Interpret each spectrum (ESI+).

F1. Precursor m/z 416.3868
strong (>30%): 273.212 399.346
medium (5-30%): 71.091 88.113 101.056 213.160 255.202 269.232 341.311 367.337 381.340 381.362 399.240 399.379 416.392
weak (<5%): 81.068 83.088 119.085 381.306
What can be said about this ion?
Best ion formula, uncertain: C28H50NO+. This scan alone may not settle the call. RT 302 s.

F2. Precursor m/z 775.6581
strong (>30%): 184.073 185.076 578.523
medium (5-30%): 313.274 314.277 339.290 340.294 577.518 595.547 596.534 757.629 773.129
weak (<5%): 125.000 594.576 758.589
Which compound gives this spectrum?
Best ion formula, uncertain: C44H90N2O6P+. What was isolated is the M+2 isotope of that ion. RT 432 s.

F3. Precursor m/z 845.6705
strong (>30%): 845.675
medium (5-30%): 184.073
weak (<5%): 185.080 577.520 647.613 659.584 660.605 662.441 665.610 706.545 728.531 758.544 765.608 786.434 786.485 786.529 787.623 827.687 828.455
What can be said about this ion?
Best ion formula, uncertain: C47H94N2O8P+. RT 367 s.
Assigned peaks: 184.073 = C5H15NO4P+; 728.531 = C41H77O8P+•; 765.608 = C41H86N2O8P+; 787.623 = C45H88O8P+; 845.675 = C47H94N2O8P+ precursor

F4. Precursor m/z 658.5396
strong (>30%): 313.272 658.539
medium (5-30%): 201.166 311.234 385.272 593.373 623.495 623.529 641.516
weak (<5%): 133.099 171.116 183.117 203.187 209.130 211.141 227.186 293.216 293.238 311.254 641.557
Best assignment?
Best ion formula, uncertain: C41H72NO5+. RT 451 s.
Assigned peaks: 171.116 = C13H15+; 313.272 = C19H37O3+; 385.272 = C25H37O3+; 623.529 = C41H69NO3+•; 641.516 = C41H69O5+; 658.539 = C41H72NO5+ precursor

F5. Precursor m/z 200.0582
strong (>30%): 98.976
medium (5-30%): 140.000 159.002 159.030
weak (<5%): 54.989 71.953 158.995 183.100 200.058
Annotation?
Probably not a sample metabolite as such: calcium adduct ion, CaC7H14NO3+. RT 332 s.

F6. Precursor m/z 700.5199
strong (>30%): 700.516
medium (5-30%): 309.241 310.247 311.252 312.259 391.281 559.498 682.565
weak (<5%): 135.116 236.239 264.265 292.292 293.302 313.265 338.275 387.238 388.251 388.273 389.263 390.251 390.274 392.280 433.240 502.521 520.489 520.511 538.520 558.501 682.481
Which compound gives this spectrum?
Best ion formula, uncertain: C39H73NO7P+. What was isolated is the M+2 isotope of that ion. RT 381 s.

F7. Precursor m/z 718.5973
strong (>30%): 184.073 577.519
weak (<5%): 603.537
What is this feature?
Best ion formula, uncertain: C40H82N2O6P+. What was isolated is the M+1 isotope of that ion. RT 426 s.

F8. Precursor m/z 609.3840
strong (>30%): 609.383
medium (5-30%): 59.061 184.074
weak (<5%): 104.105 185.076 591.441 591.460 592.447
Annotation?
Best ion formula, uncertain: C36H54N2O4P+. This ion alone may not settle the call. RT 339 s.
Assigned peaks: 59.061 = C2H7N2+; 184.074 = C5H15NO4P+; 609.383 = C36H54N2O4P+ precursor

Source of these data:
Sample origin: Mus musculus
Sample metadata: time: 16 weeks of age; material: sciatic nerve; strain: C57BL/6; treatment: high-fat diet plus streptozotocin
Data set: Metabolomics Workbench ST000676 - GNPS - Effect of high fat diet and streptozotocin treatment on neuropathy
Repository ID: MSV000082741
